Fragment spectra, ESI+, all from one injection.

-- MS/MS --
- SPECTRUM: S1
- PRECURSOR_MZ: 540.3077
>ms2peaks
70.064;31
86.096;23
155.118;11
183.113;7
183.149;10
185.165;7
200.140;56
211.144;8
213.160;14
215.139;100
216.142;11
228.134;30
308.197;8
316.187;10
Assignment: Small ions: 155.118 C8H15N2O+, 86.096 C5H12N+, 70.064 C4H8N+. Elutes at 271 s.

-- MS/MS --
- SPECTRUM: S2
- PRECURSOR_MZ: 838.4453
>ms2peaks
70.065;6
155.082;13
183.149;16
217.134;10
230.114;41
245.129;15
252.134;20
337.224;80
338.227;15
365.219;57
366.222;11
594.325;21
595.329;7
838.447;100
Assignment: Tentatively CCC(C)C(NC(=O)C1CCCN1C(=O)CNC(=O)C1CCCN1C(=O)C(Cc1ccccc1)NC(=O)C1CCCN1)C(=O)N1CCCC1C(=O)NC(CC(N)=O)C(=O)O or a related isomer (C41H59N9O10, [M+H]+). Likely class: Peptidomimetics. Elutes at 267 s.
Fragment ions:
  838.447: C41H60N9O10+ (precursor)
  337.224: C17H29N4O3+
  252.134: C12H18N3O3+
  245.129: C14H17N2O2+
  217.134: C13H17N2O+
  155.082: C7H11N2O2+
  70.065: C4H8N+
Chance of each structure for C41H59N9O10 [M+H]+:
  CCC(C)C(NC(=O)C1CCCN1C(=O)CNC(=O)C1CCCN1C(=O)C(Cc1ccccc1)NC(=O)C1CCCN1)C(=O)N1CCCC1C(=O)NC(CC(N)=O)C(=O)O: 0.51
  CC(C)CC(NC(=O)C1CCCN1C(=O)CNC(=O)C1CCCN1C(=O)C(Cc1ccccc1)NC(=O)C1CCCN1)C(=O)N1CCCC1C(=O)NC(CC(N)=O)C(=O)O (in silico): 0.05
  other: 0.44

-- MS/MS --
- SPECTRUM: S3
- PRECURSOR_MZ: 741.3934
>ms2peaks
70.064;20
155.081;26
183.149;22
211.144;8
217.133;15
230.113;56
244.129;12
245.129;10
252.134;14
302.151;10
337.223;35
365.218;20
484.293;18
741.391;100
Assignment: C36H53N8O9+; most likely C36H52N8O9 as [M+H]+. No structure assigned. Elutes at 241 s.
Fragment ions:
  741.391: C36H53N8O9+ (precursor)
  252.134: C12H18N3O3+
  245.129: C14H17N2O2+
  230.113: C9H16N3O4+
  217.133: C13H17N2O+
  211.144: C11H19N2O2+
  155.081: C7H11N2O2+
  70.064: C4H8N+
Chance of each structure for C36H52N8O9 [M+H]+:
  CCC(C)C(NC(=O)C1CCCN1C(=O)CNC(=O)C1CCCN1C(=O)C(N)Cc1ccccc1)C(=O)N1CCCC1C(=O)NC(CC(N)=O)C(=O)O: 0.47
  other: 0.53

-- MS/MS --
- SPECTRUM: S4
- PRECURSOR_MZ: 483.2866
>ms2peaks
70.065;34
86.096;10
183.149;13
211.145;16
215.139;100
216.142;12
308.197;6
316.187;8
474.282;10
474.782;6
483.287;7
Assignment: Small ions: 86.096 C5H12N+, 70.065 C4H8N+. Elutes at 264 s.

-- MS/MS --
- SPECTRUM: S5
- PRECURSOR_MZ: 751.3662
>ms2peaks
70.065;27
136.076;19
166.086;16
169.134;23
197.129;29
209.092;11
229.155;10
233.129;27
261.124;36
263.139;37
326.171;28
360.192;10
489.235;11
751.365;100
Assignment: Likely CC(C)C(NC(=O)C1CCCN1C(=O)C(N)Cc1ccc(O)cc1)C(=O)NC(CCC(=O)O)C(=O)N1CCCC1C(=O)NC(Cc1ccccc1)C(=O)O or a close isomer (C38H50N6O10, [M+H]+). Elutes at 271 s.
Fragment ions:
  751.365: C38H51N6O10+ (precursor)
  489.235: C24H33N4O7+
  360.192: C19H26N3O4+
  326.171: C15H24N3O5+
  263.139: C14H19N2O3+
  261.124: C14H17N2O3+
  233.129: C13H17N2O2+
  229.155: C11H21N2O3+
  209.092: C10H13N2O3+
  197.129: C10H17N2O2+
  169.134: C9H17N2O+
  166.086: C9H12NO2+
  136.076: C8H10NO+
  70.065: C4H8N+
Chance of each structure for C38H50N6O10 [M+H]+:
  CC(C)C(NC(=O)C1CCCN1C(=O)C(N)Cc1ccc(O)cc1)C(=O)NC(CCC(=O)O)C(=O)N1CCCC1C(=O)NC(Cc1ccccc1)C(=O)O: 0.72
  CC(C)C(NC(=O)C(N)Cc1ccc(O)cc1)C(=O)N1CCCC1C(=O)NC(CCC(=O)O)C(=O)N1CCCC1C(=O)NC(Cc1ccccc1)C(=O)O: 0.04
  other: 0.24

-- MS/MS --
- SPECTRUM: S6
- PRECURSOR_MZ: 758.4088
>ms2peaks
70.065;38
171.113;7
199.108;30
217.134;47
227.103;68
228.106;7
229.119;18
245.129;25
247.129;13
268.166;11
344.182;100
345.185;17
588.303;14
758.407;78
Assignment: C37H56N7O10+; most likely C37H55N7O10 as [M+H]+. No structure assigned. Likely class: Carboxylic acids and derivatives. Elutes at 273 s.
Fragment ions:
  758.407: C37H56N7O10+ (precursor)
  588.303: C29H42N5O8+
  268.166: C13H22N3O3+
  245.129: C14H17N2O2+
  217.134: C13H17N2O+
  199.108: C9H15N2O3+
  171.113: C8H15N2O2+
  70.065: C4H8N+
Chance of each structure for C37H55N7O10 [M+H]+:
  CC(NC(=O)C(N)C(C)C)C(=O)N1CCCC1C(=O)NC(Cc1ccccc1)C(=O)N1CCCC1C(=O)NC(CCC(=O)O)C(=O)NC(C(=O)O)C(C)C (in silico): 0.22
  other: 0.78

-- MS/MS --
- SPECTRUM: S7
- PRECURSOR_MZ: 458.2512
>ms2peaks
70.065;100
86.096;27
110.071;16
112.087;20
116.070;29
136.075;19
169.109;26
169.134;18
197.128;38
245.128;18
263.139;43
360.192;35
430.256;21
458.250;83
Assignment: C22H32N7O4+; most likely C22H31N7O4 as [M+H]+. No structure assigned. Likely class: Carboxylic acids and derivatives. A better scan would help confirm this. Elutes at 244 s.
Fragment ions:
  458.250: C22H32N7O4+ (precursor)
  430.256: C21H32N7O3+ (loss of CO)
  263.139: C14H19N2O3+
  245.128: C14H17N2O2+
  197.128: C10H17N2O2+
  169.134: C9H17N2O+
  169.109: C7H13N4O+
  136.075: C8H10NO+
  116.070: C5H10NO2+
  112.087: C5H10N3+
  110.071: C5H8N3+
  86.096: C5H12N+
  70.065: C4H8N+

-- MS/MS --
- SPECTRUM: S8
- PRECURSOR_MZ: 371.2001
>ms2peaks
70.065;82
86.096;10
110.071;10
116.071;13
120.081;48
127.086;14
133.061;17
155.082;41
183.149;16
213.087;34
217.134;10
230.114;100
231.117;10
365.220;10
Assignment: Small ions: 127.086 C6H11N2O+, 120.081 C8H10N+, 116.071 C5H10NO2+, 110.071 C5H8N3+, 86.096 C5H12N+, 70.065 C4H8N+. Elutes at 255 s.

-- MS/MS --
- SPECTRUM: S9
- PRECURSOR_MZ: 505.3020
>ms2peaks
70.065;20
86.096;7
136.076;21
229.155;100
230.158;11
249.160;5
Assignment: Tentatively CCC(C)C(NC(=O)C1CCCN1C(=O)C(NC(=O)C(N)Cc1ccc(O)cc1)C(C)CC)C(=O)O or a related isomer (C26H40N4O6, [M+H]+). Elutes at 250 s.
Fragment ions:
  249.160: C14H21N2O2+
  229.155: C11H21N2O3+
  136.076: C8H10NO+
  86.096: C5H12N+
  70.065: C4H8N+

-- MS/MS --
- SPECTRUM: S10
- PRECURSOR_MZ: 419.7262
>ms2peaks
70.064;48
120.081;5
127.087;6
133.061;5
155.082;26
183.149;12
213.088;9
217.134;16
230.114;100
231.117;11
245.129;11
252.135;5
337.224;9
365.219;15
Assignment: Small ions: 155.082 C7H11N2O2+, 127.087 C6H11N2O+, 70.064 C4H8N+. Elutes at 265 s.

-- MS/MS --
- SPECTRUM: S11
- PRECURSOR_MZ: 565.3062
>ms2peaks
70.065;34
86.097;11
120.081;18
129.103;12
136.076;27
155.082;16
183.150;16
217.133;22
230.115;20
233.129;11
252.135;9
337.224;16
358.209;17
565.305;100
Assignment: Small ions: 136.076 C8H10NO+, 129.103 C6H13N2O+, 120.081 C8H10N+, 86.097 C5H12N+, 70.065 C4H8N+. Elutes at 258 s.

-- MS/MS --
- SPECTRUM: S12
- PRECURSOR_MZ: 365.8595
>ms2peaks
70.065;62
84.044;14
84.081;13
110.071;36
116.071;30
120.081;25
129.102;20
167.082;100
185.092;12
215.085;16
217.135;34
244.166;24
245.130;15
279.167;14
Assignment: Small ions: 129.102 C6H13N2O+, 120.081 C8H10N+, 116.071 C5H10NO2+, 84.081 C5H10N+, 84.044 C4H6NO+, 70.065 C4H8N+. Elutes at 256 s.

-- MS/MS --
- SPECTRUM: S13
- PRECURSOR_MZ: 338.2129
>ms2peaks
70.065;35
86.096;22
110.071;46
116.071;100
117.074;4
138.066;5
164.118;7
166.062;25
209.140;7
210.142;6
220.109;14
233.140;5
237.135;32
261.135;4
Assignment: Small ions: 116.071 C5H10NO2+, 110.071 C5H8N3+, 86.096 C5H12N+, 70.065 C4H8N+. Elutes at 258 s.

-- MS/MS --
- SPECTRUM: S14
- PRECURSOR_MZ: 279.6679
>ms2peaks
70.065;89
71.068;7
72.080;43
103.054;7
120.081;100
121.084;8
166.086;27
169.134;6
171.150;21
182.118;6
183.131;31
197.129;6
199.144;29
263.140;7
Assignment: Small ions: 72.080 C4H10N+, 70.065 C4H8N+. Elutes at 263 s.

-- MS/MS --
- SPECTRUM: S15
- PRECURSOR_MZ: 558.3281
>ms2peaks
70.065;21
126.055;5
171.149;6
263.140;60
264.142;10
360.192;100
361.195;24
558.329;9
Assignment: Likely CC(C)C(N)C(=O)NC(C(=O)N1CCCC1C(=O)N1CCCC1C(=O)NC(Cc1ccccc1)C(=O)O)C(C)C or a close isomer (C29H43N5O6, [M+H]+). Likely class: Polypeptides. Elutes at 264 s.
Fragment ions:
  558.329: C29H44N5O6+ (precursor)
  360.192: C19H26N3O4+
  263.140: C14H19N2O3+
  171.149: C9H19N2O+
  126.055: C6H8NO2+
  70.065: C4H8N+
Chance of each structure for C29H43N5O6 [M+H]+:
  CC(C)C(N)C(=O)NC(C(=O)N1CCCC1C(=O)N1CCCC1C(=O)NC(Cc1ccccc1)C(=O)O)C(C)C: 0.79
  other: 0.21

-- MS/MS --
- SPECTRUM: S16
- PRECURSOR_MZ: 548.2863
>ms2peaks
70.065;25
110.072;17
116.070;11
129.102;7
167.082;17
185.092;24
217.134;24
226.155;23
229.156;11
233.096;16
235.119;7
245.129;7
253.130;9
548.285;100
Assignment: Small ions: 129.102 C6H13N2O+, 116.070 C5H10NO2+, 70.065 C4H8N+. Elutes at 253 s.

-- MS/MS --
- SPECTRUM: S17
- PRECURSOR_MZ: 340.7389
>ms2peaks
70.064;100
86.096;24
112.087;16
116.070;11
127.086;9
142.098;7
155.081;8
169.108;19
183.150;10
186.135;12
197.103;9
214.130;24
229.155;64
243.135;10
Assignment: Small ions: 127.086 C6H11N2O+, 116.070 C5H10NO2+, 112.087 C5H10N3+, 86.096 C5H12N+, 70.064 C4H8N+. Elutes at 242 s.

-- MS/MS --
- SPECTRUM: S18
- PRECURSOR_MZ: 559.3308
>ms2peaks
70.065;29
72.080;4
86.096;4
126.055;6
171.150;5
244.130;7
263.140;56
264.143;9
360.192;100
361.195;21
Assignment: Tentatively CC(C)C(N)C(=O)NC(C(=O)N1CCCC1C(=O)N1CCCC1C(=O)NC(Cc1ccccc1)C(=O)O)C(C)C or a related isomer (C29H43N5O6, [M+H]+). What was isolated is the M+1 isotope of that ion. Elutes at 238 s.

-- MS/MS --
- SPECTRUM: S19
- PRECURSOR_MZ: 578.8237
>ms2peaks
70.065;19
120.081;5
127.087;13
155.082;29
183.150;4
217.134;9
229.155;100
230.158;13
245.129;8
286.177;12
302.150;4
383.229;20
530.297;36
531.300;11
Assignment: Small ions: 155.082 C7H11N2O2+, 127.087 C6H11N2O+, 70.065 C4H8N+. Elutes at 274 s.

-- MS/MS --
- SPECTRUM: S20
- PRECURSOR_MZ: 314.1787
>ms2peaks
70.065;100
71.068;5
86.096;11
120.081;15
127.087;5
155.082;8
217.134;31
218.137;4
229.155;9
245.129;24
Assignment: Small ions: 120.081 C8H10N+, 86.096 C5H12N+, 70.065 C4H8N+. Elutes at 272 s.

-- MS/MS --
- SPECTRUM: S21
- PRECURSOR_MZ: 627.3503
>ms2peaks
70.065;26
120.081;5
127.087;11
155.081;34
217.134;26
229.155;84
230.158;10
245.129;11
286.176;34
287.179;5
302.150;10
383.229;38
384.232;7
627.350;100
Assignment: Likely Isoleucine, L-prolyl-phenylalanyl-prolylglycyl-prolyl-, CCC(C)C(NC(=O)C1CCCN1C(=O)CNC(=O)C1CCCN1C(=O)C(Cc1ccccc1)NC(=O)C1CCCN1)C(=O)O or a close isomer (C32H46N6O7, [M+H]+). Likely class: Polypeptides. Elutes at 271 s.
Fragment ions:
  627.350: C32H47N6O7+ (precursor)
  383.229: C18H31N4O5+
  302.150: C16H20N3O3+
  286.176: C13H24N3O4+
  245.129: C14H17N2O2+
  229.155: C11H21N2O3+
  217.134: C13H17N2O+
  155.081: C7H11N2O2+
  127.087: C6H11N2O+
  120.081: C8H10N+
  70.065: C4H8N+
Chance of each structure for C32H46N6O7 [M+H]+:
  Isoleucine, L-prolyl-phenylalanyl-prolylglycyl-prolyl-, CCC(C)C(NC(=O)C1CCCN1C(=O)CNC(=O)C1CCCN1C(=O)C(Cc1ccccc1)NC(=O)C1CCCN1)C(=O)O: 0.70
  CC(C)CC(NC(=O)C1CCCN1C(=O)CNC(=O)C1CCCN1C(=O)C(Cc1ccccc1)NC(=O)C1CCCN1)C(=O)O (in silico): 0.03
  other: 0.27

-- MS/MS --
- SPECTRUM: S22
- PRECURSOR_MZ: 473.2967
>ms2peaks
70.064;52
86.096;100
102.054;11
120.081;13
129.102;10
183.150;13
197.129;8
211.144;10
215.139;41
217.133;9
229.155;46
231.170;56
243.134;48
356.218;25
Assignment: C22H41N4O7+; most likely C22H40N4O7 as [M+H]+. No structure assigned. Elutes at 245 s.
Fragment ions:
  356.218: C17H30N3O5+
  243.134: C11H19N2O4+
  231.170: C11H23N2O3+
  229.155: C11H21N2O3+
  217.133: C13H17N2O+
  215.139: C10H19N2O3+
  211.144: C11H19N2O2+
  197.129: C10H17N2O2+
  129.102: C6H13N2O+
  120.081: C8H10N+
  102.054: C4H8NO2+
  86.096: C5H12N+
  70.064: C4H8N+

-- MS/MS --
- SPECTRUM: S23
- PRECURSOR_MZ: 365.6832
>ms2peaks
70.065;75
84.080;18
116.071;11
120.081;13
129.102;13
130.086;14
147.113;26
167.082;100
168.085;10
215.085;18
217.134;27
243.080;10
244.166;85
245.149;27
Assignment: Small ions: 130.086 C6H12NO2+, 129.102 C6H13N2O+, 120.081 C8H10N+, 116.071 C5H10NO2+, 84.080 C5H10N+, 70.065 C4H8N+. Elutes at 263 s.

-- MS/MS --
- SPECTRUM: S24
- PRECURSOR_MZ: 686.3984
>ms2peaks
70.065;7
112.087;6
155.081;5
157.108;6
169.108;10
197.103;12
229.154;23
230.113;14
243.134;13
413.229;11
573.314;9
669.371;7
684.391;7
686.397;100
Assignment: C33H52N9O7+; most likely C33H51N9O7 as [M+H]+. No structure assigned. Elutes at 243 s.
Fragment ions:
  669.371: C33H49N8O7+ (loss of NH3)
  573.314: C27H41N8O6+
  243.134: C11H19N2O4+
  230.113: C9H16N3O4+
  229.154: C11H21N2O3+
  197.103: C8H13N4O2+
  169.108: C7H13N4O+
  157.108: C6H13N4O+
  155.081: C7H11N2O2+
  112.087: C5H10N3+
  70.065: C4H8N+
Chance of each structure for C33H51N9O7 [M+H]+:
  CCC(C)C(NC(=O)C1CCCN1C(=O)C(Cc1ccccc1)NC(=O)C1CCCN1C(=O)CNC(=O)C(N)CCCNC(=N)N)C(=O)O: 0.47
  other: 0.53

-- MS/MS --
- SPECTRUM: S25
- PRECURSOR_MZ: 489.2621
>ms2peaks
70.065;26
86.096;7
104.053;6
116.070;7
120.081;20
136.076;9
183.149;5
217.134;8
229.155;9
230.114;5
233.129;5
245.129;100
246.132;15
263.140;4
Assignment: Small ions: 136.076 C8H10NO+, 120.081 C8H10N+, 116.070 C5H10NO2+, 86.096 C5H12N+, 70.065 C4H8N+. Tentative formulas, best first: C23H41N2O7S+ 0.22. Elutes at 238 s.

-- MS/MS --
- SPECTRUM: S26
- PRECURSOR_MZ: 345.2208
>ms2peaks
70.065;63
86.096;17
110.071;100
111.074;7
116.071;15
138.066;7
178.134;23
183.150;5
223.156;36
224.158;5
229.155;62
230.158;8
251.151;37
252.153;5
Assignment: Small ions: 138.066 C6H8N3O+, 116.071 C5H10NO2+, 86.096 C5H12N+, 70.065 C4H8N+. Elutes at 265 s.

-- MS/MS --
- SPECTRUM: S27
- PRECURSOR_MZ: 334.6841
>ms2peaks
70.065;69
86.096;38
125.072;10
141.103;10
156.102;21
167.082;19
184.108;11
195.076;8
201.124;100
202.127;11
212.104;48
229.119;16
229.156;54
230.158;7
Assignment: Small ions: 125.072 C6H9N2O+, 86.096 C5H12N+, 70.065 C4H8N+. Elutes at 259 s.

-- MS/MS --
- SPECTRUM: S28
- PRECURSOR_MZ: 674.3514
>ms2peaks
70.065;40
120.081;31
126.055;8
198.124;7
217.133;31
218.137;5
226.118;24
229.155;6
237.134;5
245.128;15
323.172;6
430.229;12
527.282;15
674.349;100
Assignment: Likely CC(C)C(NC(=O)C(CO)NC(=O)C(CCC(N)=O)NC(=O)C1CCCN1C(=O)C1CCCN1C(=O)C(N)Cc1ccccc1)C(=O)O or a close isomer (C32H47N7O9, [M+H]+). Likely class: Polypeptides. Elutes at 247 s.
Fragment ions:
  674.349: C32H48N7O9+ (precursor)
  527.282: C23H39N6O8+
  430.229: C18H32N5O7+
  323.172: C15H23N4O4+
  245.128: C14H17N2O2+
  229.155: C11H21N2O3+
  226.118: C10H16N3O3+
  217.133: C13H17N2O+
  198.124: C9H16N3O2+
  126.055: C6H8NO2+
  120.081: C8H10N+
  70.065: C4H8N+
Chance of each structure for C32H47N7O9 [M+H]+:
  CC(C)C(NC(=O)C(CO)NC(=O)C(CCC(N)=O)NC(=O)C1CCCN1C(=O)C1CCCN1C(=O)C(N)Cc1ccccc1)C(=O)O: 0.77
  other: 0.23

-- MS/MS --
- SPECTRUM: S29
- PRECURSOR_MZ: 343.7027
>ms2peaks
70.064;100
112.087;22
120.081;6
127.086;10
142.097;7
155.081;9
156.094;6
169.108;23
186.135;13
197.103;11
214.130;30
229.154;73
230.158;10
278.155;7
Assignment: Small ions: 142.097 C6H12N3O+, 120.081 C8H10N+, 112.087 C5H10N3+, 70.064 C4H8N+. Elutes at 243 s.

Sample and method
Species: Burkholderia
Mass spectrometer: impact
Time: 24 h
Extract: solid-phase extraction
Strain: Burkholderia ambifaria H14274
Medium: LB
Project: Burkholderia trimethoprim LB
Tags: Burkholderia, Trimethoprim
Accession: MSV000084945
